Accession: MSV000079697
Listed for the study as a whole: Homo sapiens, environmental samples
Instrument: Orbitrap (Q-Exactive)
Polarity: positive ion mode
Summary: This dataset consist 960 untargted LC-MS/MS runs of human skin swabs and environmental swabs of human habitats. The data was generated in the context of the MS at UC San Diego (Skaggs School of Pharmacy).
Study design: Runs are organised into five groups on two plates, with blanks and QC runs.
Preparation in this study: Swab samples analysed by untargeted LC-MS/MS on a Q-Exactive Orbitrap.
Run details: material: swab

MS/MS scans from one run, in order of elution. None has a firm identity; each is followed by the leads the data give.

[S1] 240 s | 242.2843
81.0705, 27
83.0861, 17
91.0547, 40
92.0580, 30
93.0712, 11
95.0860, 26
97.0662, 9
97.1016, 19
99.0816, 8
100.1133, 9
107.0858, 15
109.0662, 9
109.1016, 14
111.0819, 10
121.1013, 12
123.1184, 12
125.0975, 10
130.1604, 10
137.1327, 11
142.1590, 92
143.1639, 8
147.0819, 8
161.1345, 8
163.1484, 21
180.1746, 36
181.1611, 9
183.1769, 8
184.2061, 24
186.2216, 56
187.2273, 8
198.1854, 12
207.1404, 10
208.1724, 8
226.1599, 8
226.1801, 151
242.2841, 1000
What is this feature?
Composition C16H36N+; not identified further. A better scan would help confirm this.

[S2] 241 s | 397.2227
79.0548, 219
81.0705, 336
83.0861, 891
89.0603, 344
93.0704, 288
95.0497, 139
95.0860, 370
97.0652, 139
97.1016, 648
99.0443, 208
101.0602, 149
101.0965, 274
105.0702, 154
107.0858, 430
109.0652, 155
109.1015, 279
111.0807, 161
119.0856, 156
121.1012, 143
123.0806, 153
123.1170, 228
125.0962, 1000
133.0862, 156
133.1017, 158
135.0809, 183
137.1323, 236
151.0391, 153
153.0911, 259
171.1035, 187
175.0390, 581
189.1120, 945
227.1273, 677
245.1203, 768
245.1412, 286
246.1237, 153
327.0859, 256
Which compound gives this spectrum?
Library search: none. Candidate ion formulas, none certain: C21H33O7+, score 0.52. The first would be C21H32O7 as [M+H]+. If C21H33O7+: peaks explained: 227.1273 C12H19O4+, 189.1120 C9H17O4+, 175.0390 C10H7O3+, 153.0911 C9H13O2+, 151.0391 C8H7O3+, 137.1323 C10H17+, 135.0809 C9H11O+, 125.0962 C8H13O+, 123.1170 C9H15+, 123.0806 C8H11O+, 121.1012 C9H13+, 119.0856 C9H11+, 111.0807 C7H11O+, 109.1015 C8H13+, 109.0652 C7H9O+, 107.0858 C8H11+, 105.0702 C8H9+, 101.0965 C6H13O+, 101.0602 C5H9O2+, 99.0443 C5H7O2+, 97.1016 C7H13+, 97.0652 C6H9O+, 95.0860 C7H11+, 95.0497 C6H7O+, 93.0704 C7H9+, 89.0603 C4H9O2+, 83.0861 C6H11+, 81.0705 C6H9+, 79.0548 C6H7+.

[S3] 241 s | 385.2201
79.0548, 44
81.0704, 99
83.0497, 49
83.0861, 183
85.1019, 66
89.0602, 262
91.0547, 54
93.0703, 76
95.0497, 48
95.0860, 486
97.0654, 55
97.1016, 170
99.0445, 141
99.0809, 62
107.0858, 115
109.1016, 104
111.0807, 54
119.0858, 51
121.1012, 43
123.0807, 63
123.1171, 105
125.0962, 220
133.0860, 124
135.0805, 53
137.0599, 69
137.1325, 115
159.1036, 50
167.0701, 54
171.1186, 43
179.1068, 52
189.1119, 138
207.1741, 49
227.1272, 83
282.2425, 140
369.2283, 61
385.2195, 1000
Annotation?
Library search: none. Candidate ion formulas, none certain: C18H34NaO7+, score 0.16. Small ions: 137.1325 C10H17+, 135.0805 C9H11O+, 125.0962 C8H13O+, 123.1171 C9H15+, 123.0807 C8H11O+, 121.1012 C9H13+, 119.0858 C9H11+, 111.0807 C7H11O+, 109.1016 C8H13+, 107.0858 C8H11+, 99.0809 C6H11O+, 99.0445 C5H7O2+, 97.1016 C7H13+, 97.0654 C6H9O+, 95.0860 C7H11+, 95.0497 C6H7O+, 93.0703 C7H9+, 91.0547 C7H7+, 89.0602 C4H9O2+, 85.1019 C6H13+, 83.0861 C6H11+, 83.0497 C5H7O+, 81.0704 C6H9+, 79.0548 C6H7+.

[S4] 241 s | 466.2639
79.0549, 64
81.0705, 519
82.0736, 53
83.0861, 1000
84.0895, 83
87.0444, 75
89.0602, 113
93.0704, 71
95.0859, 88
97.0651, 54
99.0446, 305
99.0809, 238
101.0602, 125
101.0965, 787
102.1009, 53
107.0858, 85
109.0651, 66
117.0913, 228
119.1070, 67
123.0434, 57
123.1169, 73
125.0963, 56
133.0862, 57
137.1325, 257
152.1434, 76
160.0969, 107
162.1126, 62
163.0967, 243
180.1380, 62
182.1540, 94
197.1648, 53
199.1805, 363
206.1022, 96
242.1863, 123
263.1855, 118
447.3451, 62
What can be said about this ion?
Ion formula probably C21H40NO10+. This ion alone may not settle the call. Confidence 0.62.
Annotated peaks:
  79.0549 C6H7+
  81.0705 C6H9+
  83.0861 C6H11+
  87.0444 C4H7O2+
  89.0602 C4H9O2+
  93.0704 C7H9+
  95.0859 C7H11+
  97.0651 C6H9O+
  99.0446 C5H7O2+
  99.0809 C6H11O+
  101.0602 C5H9O2+
  101.0965 C6H13O+
  107.0858 C8H11+
  109.0651 C7H9O+
  117.0913 C6H13O2+
  119.1070 C6H15O2+
  123.0434 C7H7O2+
  123.1169 C9H15+
  125.0963 C8H13O+
  137.1325 C10H17+
  152.1434 C10H18N+
  160.0969 C7H14NO3+
  162.1126 C7H16NO3+
  163.0967 C7H15O4+
  180.1380 C11H18NO+
  182.1540 C11H20NO+
  206.1022 C8H16NO5+
  263.1855 C13H27O5+

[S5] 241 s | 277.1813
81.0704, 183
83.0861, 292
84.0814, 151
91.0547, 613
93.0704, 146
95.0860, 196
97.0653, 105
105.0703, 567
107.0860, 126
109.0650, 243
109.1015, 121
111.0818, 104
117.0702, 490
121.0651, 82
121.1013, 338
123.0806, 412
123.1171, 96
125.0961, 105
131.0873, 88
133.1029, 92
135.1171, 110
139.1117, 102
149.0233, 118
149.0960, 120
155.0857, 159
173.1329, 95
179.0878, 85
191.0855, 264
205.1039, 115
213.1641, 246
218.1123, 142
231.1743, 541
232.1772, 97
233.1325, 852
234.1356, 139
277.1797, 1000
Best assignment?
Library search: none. No formula scored well. Small ions: 173.1329 C13H17+, 139.1117 C9H15O+, 135.1171 C10H15+, 125.0961 C8H13O+, 123.1171 C9H15+, 123.0806 C8H11O+, 121.1013 C9H13+, 121.0651 C8H9O+, 117.0702 C9H9+, 109.1015 C8H13+, 109.0650 C7H9O+, 107.0860 C8H11+, 105.0703 C8H9+, 97.0653 C6H9O+, 95.0860 C7H11+, 93.0704 C7H9+, 91.0547 C7H7+, 84.0814 C5H10N+, 83.0861 C6H11+, 81.0704 C6H9+.

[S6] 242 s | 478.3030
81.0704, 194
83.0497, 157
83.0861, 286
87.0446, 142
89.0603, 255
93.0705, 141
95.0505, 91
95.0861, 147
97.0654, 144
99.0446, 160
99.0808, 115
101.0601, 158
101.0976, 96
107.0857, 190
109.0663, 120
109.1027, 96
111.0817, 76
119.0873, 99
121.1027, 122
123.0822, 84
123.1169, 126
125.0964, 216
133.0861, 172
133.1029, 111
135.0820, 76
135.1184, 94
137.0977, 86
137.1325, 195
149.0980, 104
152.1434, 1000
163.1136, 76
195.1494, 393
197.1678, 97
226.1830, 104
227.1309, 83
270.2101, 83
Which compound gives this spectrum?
Ion formula probably C23H44NO9+. A better scan would help confirm this. Confidence 0.80.
Annotated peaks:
  81.0704 C6H9+
  83.0497 C5H7O+
  83.0861 C6H11+
  87.0446 C4H7O2+
  89.0603 C4H9O2+
  93.0705 C7H9+
  95.0861 C7H11+
  97.0654 C6H9O+
  99.0446 C5H7O2+
  99.0808 C6H11O+
  101.0601 C5H9O2+
  107.0857 C8H11+
  123.1169 C9H15+
  125.0964 C8H13O+
  137.1325 C10H17+
  152.1434 C10H18N+

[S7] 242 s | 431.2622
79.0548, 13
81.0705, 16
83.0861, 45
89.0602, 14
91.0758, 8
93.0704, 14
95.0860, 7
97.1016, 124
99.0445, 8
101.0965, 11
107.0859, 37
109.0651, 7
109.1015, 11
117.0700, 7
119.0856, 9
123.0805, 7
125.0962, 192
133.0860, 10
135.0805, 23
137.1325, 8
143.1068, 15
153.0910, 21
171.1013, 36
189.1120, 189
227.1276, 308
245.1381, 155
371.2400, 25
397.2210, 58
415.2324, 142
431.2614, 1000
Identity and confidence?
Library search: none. Candidate ion formulas, none certain: C22H39O8+, score 0.16. Small ions: 135.0805 C9H11O+, 125.0962 C8H13O+, 107.0859 C8H11+, 97.1016 C7H13+, 83.0861 C6H11+, 81.0705 C6H9+.

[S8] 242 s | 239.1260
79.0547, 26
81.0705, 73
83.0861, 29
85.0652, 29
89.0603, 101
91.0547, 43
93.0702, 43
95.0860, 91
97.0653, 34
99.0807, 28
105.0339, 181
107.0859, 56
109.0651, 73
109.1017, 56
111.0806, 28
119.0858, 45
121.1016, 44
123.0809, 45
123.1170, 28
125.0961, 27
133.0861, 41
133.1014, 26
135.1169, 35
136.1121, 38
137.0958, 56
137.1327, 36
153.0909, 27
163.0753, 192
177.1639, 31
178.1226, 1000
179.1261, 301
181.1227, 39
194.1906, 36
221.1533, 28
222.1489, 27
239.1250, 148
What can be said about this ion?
Composition C11H20NaO4+; not identified further. This ion alone may not settle the call.
